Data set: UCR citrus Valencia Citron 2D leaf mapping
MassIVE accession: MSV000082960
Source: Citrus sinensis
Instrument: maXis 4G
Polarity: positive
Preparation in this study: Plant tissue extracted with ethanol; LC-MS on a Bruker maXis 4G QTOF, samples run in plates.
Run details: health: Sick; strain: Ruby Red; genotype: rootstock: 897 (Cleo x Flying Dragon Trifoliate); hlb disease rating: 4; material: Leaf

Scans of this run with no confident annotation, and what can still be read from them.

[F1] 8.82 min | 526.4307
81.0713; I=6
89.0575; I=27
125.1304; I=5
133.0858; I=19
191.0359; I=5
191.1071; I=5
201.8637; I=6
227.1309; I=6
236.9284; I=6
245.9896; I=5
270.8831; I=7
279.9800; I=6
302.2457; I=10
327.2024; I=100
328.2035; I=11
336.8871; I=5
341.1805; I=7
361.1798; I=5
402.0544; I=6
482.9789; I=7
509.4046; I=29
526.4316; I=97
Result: Ion formula probably C27H60NO8+. The call may need more than this one scan. (p = 0.55).
Assigned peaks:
191.1071 = C12H15O2+
327.2024 = C14H31O8+
509.4046 = C27H57O8+
526.4316 = C27H60NO8+ (precursor)

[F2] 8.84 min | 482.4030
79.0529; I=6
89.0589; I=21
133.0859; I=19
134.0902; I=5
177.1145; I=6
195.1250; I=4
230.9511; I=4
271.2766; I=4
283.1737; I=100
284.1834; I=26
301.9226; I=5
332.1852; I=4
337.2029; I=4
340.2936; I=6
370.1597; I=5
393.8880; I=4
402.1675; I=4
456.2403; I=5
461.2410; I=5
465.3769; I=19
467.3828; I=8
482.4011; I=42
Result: Neutral losses: NH3 to 465.3769. Small ions: 133.0859 C6H13O3+. Often a marker: 133.0859 (polyethylene glycol unit); isomers are possible. No confident formula. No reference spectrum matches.

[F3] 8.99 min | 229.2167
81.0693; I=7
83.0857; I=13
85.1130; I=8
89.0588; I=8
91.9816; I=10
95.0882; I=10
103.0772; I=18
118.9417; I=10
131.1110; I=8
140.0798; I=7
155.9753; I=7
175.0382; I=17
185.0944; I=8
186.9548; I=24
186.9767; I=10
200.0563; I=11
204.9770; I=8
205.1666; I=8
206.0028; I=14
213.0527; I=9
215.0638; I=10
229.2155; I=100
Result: Ion formula C14H29O2+; adduct and structure open. This scan alone may not settle the call.

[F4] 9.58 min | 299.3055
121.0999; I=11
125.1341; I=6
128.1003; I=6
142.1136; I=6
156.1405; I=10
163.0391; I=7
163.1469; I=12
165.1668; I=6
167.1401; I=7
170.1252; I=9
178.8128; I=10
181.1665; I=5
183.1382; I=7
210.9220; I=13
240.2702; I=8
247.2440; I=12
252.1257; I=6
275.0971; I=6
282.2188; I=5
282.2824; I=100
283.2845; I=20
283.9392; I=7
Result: Likely formula C18H38N2O ([M+H]+, ion C18H39N2O+).

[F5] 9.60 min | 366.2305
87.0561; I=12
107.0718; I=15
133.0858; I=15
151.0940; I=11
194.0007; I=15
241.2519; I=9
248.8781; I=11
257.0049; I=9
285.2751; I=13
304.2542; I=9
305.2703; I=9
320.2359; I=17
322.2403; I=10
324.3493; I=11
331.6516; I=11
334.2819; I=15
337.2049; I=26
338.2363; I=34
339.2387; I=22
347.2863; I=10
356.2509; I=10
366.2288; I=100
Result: Neutral losses: CO to 338.2363, CO2 to 322.2403. Small ions: 133.0858 C6H13O3+. Often a marker: 133.0858 (polyethylene glycol unit); isomers are possible. No confident formula. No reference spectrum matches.

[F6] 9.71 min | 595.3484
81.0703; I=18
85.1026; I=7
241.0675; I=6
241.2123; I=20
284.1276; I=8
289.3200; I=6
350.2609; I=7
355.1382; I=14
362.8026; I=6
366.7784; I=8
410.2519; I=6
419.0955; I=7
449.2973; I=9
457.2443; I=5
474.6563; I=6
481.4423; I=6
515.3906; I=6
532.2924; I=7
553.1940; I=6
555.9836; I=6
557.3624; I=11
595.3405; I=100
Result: Small ions: 81.0703 C6H9+. No confident formula. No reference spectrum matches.

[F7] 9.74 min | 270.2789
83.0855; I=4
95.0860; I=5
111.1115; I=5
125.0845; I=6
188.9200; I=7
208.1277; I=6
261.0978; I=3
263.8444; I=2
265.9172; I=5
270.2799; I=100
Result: Ion formula C17H36NO+; adduct and structure open. This scan alone may not settle the call.

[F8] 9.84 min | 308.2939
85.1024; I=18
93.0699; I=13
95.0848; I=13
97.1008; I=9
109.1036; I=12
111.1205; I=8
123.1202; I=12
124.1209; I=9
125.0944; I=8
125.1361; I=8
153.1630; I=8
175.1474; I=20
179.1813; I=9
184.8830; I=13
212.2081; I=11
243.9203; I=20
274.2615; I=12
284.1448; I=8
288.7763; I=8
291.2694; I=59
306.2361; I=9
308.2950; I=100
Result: Ion formula probably C20H38NO+. This scan alone may not settle the call.

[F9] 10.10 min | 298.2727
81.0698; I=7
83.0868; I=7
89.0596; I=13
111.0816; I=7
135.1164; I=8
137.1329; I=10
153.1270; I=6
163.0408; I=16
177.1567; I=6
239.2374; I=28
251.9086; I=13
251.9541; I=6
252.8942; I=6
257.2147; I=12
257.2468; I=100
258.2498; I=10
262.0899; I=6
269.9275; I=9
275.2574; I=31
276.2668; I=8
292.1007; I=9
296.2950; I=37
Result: Small ions: 137.1329 C10H17+, 89.0596 C4H9O2+, 81.0698 C6H9+. No confident formula. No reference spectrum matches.

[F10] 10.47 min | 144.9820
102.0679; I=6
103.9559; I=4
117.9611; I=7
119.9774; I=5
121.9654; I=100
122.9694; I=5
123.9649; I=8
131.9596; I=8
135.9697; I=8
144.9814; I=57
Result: Reads as inorganic or metal-containing ion. (p = 0.80)

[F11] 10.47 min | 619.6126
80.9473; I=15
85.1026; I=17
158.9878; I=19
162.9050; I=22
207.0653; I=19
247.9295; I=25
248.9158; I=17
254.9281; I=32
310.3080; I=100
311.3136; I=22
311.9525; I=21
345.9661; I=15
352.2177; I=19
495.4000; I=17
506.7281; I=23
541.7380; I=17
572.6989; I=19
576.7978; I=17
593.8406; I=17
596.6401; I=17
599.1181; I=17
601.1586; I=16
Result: Ion formula probably C40H79N2O2+. This scan alone may not settle the call. Much of the strong signal is not assigned to this ion.

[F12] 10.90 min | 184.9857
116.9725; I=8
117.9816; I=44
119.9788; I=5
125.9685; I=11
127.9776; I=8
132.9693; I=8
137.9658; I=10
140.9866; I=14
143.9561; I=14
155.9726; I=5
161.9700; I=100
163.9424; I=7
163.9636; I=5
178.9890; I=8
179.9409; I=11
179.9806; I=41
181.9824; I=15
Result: Reads as inorganic or metal-containing ion. (p = 0.80)

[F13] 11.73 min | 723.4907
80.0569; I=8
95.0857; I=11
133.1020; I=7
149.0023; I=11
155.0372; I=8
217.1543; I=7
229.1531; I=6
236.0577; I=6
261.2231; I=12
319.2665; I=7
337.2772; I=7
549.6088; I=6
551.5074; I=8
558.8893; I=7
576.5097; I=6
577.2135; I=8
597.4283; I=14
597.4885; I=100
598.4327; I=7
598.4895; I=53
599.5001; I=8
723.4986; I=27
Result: Ion formula probably C39H73NaO8P+. This scan alone may not settle the call.

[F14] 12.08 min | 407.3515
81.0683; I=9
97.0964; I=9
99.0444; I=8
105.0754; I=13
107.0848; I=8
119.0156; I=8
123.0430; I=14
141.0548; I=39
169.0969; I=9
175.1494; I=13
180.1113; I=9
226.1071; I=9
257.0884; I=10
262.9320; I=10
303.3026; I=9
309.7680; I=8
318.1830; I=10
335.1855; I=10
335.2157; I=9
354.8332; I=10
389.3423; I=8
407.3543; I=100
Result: Neutral losses: H2O to 389.3423. Small ions: 169.0969 C8H13N2O2+, 141.0548 C7H9O3+, 99.0444 C5H7O2+. No confident formula. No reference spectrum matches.

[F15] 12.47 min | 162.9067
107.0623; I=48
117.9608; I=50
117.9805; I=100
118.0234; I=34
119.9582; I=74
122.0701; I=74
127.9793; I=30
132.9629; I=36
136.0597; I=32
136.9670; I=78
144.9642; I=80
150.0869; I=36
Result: Reads as inorganic or metal-containing ion. (p = 0.65)

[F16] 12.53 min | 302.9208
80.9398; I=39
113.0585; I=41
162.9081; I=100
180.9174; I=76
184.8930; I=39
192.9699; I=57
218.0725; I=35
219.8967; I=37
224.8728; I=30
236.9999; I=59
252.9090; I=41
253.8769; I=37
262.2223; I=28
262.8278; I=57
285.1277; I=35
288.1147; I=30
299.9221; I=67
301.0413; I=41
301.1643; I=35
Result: Reads as inorganic or metal-containing ion. (p = 0.65)

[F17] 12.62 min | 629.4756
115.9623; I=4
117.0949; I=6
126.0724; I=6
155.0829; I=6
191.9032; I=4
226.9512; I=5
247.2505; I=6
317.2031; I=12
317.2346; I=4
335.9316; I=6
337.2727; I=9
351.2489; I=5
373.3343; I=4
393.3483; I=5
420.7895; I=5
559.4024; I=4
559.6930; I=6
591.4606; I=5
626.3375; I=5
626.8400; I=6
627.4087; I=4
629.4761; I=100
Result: Ion formula probably C37H66NaO6+. The call may need more than this one scan.

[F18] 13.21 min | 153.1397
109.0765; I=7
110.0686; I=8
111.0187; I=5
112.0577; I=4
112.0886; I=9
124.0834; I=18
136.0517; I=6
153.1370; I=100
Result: Small ions: 109.0765 C6H9N2+. No confident formula. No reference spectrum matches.

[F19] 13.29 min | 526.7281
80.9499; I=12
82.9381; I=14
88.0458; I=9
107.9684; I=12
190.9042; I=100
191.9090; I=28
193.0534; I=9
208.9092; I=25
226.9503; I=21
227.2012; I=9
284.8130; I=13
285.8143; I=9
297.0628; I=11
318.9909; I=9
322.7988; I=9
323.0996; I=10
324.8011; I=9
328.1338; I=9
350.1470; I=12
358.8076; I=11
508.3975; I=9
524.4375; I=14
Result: Reads as inorganic or metal-containing ion. (p = 0.65)

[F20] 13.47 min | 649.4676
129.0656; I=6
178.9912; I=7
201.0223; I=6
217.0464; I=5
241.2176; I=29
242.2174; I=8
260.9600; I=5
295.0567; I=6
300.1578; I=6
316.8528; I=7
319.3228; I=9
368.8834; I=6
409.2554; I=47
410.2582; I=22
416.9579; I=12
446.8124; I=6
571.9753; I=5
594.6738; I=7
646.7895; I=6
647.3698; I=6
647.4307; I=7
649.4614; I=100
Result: Small ions: 129.0656 C5H9N2O2+. No confident formula. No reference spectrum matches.

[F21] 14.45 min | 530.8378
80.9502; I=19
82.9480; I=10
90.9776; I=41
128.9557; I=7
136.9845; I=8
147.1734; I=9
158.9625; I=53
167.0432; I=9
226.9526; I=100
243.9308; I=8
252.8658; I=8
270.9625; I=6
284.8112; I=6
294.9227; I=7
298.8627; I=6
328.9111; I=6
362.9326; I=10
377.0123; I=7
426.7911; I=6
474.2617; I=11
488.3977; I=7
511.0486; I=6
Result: Reads as inorganic or metal-containing ion. (p = 0.65)

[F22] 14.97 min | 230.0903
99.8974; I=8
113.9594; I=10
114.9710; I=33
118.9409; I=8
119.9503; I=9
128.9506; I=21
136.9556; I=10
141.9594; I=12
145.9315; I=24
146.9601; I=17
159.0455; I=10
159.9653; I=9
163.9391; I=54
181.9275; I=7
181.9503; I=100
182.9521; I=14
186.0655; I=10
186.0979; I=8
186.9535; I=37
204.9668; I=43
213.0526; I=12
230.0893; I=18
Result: Ion formula probably C14H13O3+. What was isolated is the M+1 isotope of that ion.
